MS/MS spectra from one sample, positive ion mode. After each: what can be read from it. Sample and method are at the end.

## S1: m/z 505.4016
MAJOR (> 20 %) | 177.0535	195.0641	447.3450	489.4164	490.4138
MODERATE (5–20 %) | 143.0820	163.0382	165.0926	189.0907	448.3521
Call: Composition C30H53N2O4+; not identified further. This ion alone may not settle the call. Confidence 0.96. RT 976 s.
Assigned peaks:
143.0820: C6H11N2O2+
163.0382: C9H7O3+
177.0535: C10H9O3+
189.0907: C12H13O2+
195.0641: C10H11O4+
447.3450: C28H47O4+

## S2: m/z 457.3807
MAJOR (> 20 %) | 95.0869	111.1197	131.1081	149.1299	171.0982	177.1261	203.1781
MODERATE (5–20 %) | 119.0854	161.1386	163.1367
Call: Composition C29H49N2O2+; not identified further. This ion alone may not settle the call. RT 976 s.

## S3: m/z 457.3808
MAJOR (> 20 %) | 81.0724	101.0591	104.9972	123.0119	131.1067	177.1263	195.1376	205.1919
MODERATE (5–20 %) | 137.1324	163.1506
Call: Ion formula probably C29H49N2O2+. Confidence 0.52. RT 978 s.
Assigned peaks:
101.0591: C5H9O2+
131.1067: C7H15O2+
137.1324: C10H17+
177.1263: C12H17O+
195.1376: C12H19O2+
205.1919: C10H25N2O2+
Ranked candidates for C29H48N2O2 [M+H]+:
Pachystermine A, CC(C)C1CN(C2CCC3(C)C(CCC4C3CCC3(C)C4CCC3C(C)N(C)C)C2=O)C1=O, p=14%
none of these, p=86%

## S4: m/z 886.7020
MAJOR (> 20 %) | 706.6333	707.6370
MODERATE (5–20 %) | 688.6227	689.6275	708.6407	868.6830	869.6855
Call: Likely the lipid HexCer 44:2;O5 (C50H95NO11, [M+H]+). Confidence 0.80. RT 979 s.
Assigned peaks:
688.6227: C44H82NO4+
706.6333: C44H84NO5+
868.6830: C50H94NO10+

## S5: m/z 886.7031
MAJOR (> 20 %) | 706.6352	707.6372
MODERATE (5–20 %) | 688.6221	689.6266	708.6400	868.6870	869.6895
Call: Likely the lipid HexCer 44:2;O5 (C50H95NO11, [M+H]+). Confidence 0.80. RT 980 s.
Assigned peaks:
688.6221: C44H82NO4+
706.6352: C44H84NO5+
868.6870: C50H94NO10+

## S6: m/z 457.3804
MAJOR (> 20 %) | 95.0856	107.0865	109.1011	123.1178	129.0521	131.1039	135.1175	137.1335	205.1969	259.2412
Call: Composition C29H49N2O2+; not identified further. This ion alone may not settle the call. RT 980 s.

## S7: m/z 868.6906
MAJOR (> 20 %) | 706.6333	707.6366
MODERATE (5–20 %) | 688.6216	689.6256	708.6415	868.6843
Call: Ion formula probably C50H94NO10+. This ion alone may not settle the call. Confidence 0.78. RT 980 s.
Assigned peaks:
688.6216: C44H82NO4+
706.6333: C44H84NO5+
868.6843: precursor

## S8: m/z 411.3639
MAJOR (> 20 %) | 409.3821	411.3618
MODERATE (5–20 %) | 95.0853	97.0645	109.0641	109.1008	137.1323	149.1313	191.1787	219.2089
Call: Likely formula C29H46O ([M+H]+, ion C29H47O+). Likely class: Steroids and steroid derivatives. Confidence 0.97. RT 982 s.
Assigned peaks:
95.0853: C7H11+
97.0645: C6H9O+
109.0641: C7H9O+
109.1008: C8H13+
137.1323: C10H17+
191.1787: C14H23+
219.2089: C16H27+
411.3618: precursor

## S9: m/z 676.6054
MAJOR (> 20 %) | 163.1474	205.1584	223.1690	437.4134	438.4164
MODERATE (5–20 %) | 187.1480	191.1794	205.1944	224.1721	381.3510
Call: Likely formula C46H74O2 ([M+NH4]+, ion C46H78NO2+). Confidence 0.83. RT 982 s.
Assigned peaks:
163.1474: C12H19+
187.1480: C14H19+
191.1794: C14H23+
205.1584: C14H21O+
205.1944: C15H25+
223.1690: C14H23O2+
381.3510: C28H45+
437.4134: C32H53+

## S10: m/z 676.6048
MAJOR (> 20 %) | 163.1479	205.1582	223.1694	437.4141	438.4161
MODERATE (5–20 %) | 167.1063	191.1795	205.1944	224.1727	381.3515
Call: Likely formula C46H74O2 ([M+NH4]+, ion C46H78NO2+). Confidence 0.83. RT 983 s.
Assigned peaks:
163.1479: C12H19+
167.1063: C10H15O2+
191.1795: C14H23+
205.1582: C14H21O+
205.1944: C15H25+
223.1694: C14H23O2+
381.3515: C28H45+
437.4141: C32H53+

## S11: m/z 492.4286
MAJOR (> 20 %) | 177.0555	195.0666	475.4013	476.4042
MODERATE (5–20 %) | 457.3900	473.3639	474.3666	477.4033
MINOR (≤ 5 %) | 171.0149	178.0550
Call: Losses from the precursor: NH3 to 475.4013. Tentative formulas, best first: C27H58NO6+ (79% of fragment height). If C27H58NO6+: assigned ions: 475.4013 C27H55O6+, 457.3900 C27H53O5+. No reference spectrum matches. RT 985 s.

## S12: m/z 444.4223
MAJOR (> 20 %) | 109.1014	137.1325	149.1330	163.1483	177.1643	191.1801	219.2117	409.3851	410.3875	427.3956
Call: Likely formula C30H50O ([M+NH4]+, ion C30H54NO+). Likely class: Prenol lipids. Confidence 0.88. RT 986 s.
Assigned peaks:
109.1014: C8H13+
137.1325: C10H17+
163.1483: C12H19+
177.1643: C13H21+
191.1801: C14H23+
219.2117: C16H27+

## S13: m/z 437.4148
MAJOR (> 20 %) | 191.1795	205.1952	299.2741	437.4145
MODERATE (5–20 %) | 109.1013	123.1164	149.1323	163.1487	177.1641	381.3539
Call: Tentative formulas, best first: C32H53+ (72% of fragment height). If C32H53+: fragment formulas: 299.2741 C22H35+, 205.1952 C15H25+, 191.1795 C14H23+, 177.1641 C13H21+, 163.1487 C12H19+, 123.1164 C9H15+, 109.1013 C8H13+. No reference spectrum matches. RT 988 s.

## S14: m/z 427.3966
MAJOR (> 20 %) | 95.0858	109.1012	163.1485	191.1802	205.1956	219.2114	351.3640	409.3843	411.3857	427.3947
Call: Likely formula C30H50O ([M+H]+, ion C30H51O+). Likely class: Prenol lipids. Confidence 0.86. RT 988 s.
Assigned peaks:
95.0858: C7H11+
109.1012: C8H13+
163.1485: C12H19+
191.1802: C14H23+
205.1956: C15H25+
219.2114: C16H27+
409.3843: C30H49+
427.3947: precursor

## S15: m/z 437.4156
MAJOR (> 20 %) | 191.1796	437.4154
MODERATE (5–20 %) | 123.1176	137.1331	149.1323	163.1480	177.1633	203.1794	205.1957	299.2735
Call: Tentative formulas, best first: C32H53+ (92% of fragment height). If C32H53+: main product ions: 299.2735 C22H35+, 205.1957 C15H25+, 203.1794 C15H23+, 191.1796 C14H23+, 177.1633 C13H21+, 163.1480 C12H19+, 137.1331 C10H17+, 123.1176 C9H15+. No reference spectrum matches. RT 989 s.

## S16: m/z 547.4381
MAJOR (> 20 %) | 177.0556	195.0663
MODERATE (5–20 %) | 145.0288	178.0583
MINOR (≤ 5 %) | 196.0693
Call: Ion formula probably C34H59O5+. A better scan would help confirm this. RT 991 s.

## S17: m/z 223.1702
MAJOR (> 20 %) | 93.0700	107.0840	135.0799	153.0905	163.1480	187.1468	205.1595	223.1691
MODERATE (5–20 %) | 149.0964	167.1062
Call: Likely formula C14H22O2 ([M+H]+, ion C14H23O2+). Confidence 0.90. RT 991 s.
Assigned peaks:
93.0700: C7H9+
135.0799: C9H11O+
149.0964: C10H13O+
153.0905: C9H13O2+
163.1480: C12H19+
167.1062: C10H15O2+
187.1468: C14H19+
205.1595: C14H21O+
223.1691: precursor

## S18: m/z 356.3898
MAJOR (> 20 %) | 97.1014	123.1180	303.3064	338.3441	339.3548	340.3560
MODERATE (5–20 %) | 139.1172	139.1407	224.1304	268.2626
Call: Fragments with one fitting formula: 97.1014 C7H13+. Formula: undetermined. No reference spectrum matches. RT 994 s.

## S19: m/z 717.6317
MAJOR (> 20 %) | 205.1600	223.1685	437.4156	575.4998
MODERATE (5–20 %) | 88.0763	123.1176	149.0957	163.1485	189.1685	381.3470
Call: Ion formula probably C48H81N2O2+. This ion alone may not settle the call. Confidence 0.79. RT 996 s.
Assigned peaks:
88.0763: C4H10NO+
123.1176: C9H15+
149.0957: C10H13O+
163.1485: C12H19+
223.1685: C14H23O2+
381.3470: C23H45N2O2+
437.4156: C32H53+

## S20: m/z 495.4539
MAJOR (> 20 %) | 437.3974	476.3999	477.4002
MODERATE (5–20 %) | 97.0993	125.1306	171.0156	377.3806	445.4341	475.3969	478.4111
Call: Composition C30H59N2O3+; not identified further. This ion alone may not settle the call. Some main peaks are unassigned, so the spectrum may be mixed. RT 998 s.

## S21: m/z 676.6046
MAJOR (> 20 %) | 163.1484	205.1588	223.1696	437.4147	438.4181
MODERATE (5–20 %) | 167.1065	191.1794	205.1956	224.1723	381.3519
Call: Likely formula C46H74O2 ([M+NH4]+, ion C46H78NO2+). Confidence 0.83. RT 998 s.
Assigned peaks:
163.1484: C12H19+
167.1065: C10H15O2+
191.1794: C14H23+
205.1588: C14H21O+
205.1956: C15H25+
223.1696: C14H23O2+
381.3519: C28H45+
437.4147: C32H53+

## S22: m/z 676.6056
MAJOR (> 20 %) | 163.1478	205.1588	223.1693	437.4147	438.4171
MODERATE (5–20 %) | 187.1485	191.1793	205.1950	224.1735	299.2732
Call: Likely formula C46H74O2 ([M+NH4]+, ion C46H78NO2+). Confidence 0.83. RT 998 s.
Assigned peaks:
163.1478: C12H19+
187.1485: C14H19+
191.1793: C14H23+
205.1588: C14H21O+
205.1950: C15H25+
223.1693: C14H23O2+
299.2732: C22H35+
437.4147: C32H53+

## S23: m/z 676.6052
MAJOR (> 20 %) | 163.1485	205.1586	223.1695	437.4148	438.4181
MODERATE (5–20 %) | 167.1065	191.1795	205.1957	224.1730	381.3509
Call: Likely formula C46H74O2 ([M+NH4]+, ion C46H78NO2+). Confidence 0.83. RT 1001 s.
Assigned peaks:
163.1485: C12H19+
167.1065: C10H15O2+
191.1795: C14H23+
205.1586: C14H21O+
205.1957: C15H25+
223.1695: C14H23O2+
381.3509: C28H45+
437.4148: C32H53+

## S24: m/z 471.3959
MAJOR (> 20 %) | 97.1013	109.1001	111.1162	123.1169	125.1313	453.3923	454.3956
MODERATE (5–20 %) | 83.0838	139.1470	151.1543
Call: Fragments with one fitting formula: 139.1470 C10H19+, 125.1313 C9H17+, 123.1169 C9H15+, 111.1162 C8H15+, 97.1013 C7H13+. Formula: undetermined. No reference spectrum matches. RT 1001 s.

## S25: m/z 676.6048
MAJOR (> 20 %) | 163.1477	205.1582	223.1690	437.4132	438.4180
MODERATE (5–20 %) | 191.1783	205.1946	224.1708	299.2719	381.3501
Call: Likely formula C46H74O2 ([M+NH4]+, ion C46H78NO2+). Confidence 0.83. RT 1002 s.
Assigned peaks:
163.1477: C12H19+
191.1783: C14H23+
205.1582: C14H21O+
205.1946: C15H25+
223.1690: C14H23O2+
299.2719: C22H35+
381.3501: C28H45+
437.4132: C32H53+

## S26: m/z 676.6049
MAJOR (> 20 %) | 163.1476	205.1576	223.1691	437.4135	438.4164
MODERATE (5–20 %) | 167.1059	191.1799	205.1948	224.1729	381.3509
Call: Likely formula C46H74O2 ([M+NH4]+, ion C46H78NO2+). Confidence 0.83. RT 1002 s.
Assigned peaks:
163.1476: C12H19+
167.1059: C10H15O2+
191.1799: C14H23+
205.1576: C14H21O+
205.1948: C15H25+
223.1691: C14H23O2+
381.3509: C28H45+
437.4135: C32H53+

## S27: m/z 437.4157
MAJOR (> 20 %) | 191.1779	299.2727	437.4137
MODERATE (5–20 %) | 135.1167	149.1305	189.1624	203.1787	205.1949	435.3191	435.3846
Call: Tentative formulas, best first: C32H53+ (75% of fragment height). If C32H53+: assigned ions: 299.2727 C22H35+, 205.1949 C15H25+, 203.1787 C15H23+, 191.1779 C14H23+, 189.1624 C14H21+, 135.1167 C10H15+. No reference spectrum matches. RT 1003 s.

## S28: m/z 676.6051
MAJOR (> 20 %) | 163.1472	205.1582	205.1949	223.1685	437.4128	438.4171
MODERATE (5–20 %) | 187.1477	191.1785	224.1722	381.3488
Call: Likely formula C46H74O2 ([M+NH4]+, ion C46H78NO2+). Confidence 0.83. RT 1004 s.
Assigned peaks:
163.1472: C12H19+
187.1477: C14H19+
191.1785: C14H23+
205.1582: C14H21O+
205.1949: C15H25+
223.1685: C14H23O2+
381.3488: C28H45+
437.4128: C32H53+

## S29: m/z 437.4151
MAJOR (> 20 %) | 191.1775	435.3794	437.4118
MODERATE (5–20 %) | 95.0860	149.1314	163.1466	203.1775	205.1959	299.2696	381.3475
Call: Fragments with one fitting formula: 95.0860 C7H11+. Formula: undetermined. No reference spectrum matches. RT 1004 s.

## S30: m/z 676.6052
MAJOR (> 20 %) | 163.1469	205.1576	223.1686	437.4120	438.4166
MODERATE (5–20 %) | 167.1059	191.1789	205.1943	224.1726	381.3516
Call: Likely formula C46H74O2 ([M+NH4]+, ion C46H78NO2+). Confidence 0.83. RT 1005 s.
Assigned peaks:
163.1469: C12H19+
167.1059: C10H15O2+
191.1789: C14H23+
205.1576: C14H21O+
205.1943: C15H25+
223.1686: C14H23O2+
381.3516: C28H45+
437.4120: C32H53+

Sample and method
Source: Euphorbia hirta
Instrument: Maxis II q-TOF
Preparation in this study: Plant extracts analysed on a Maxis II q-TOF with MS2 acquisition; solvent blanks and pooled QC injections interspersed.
Material: stem
Title: Various plant parts
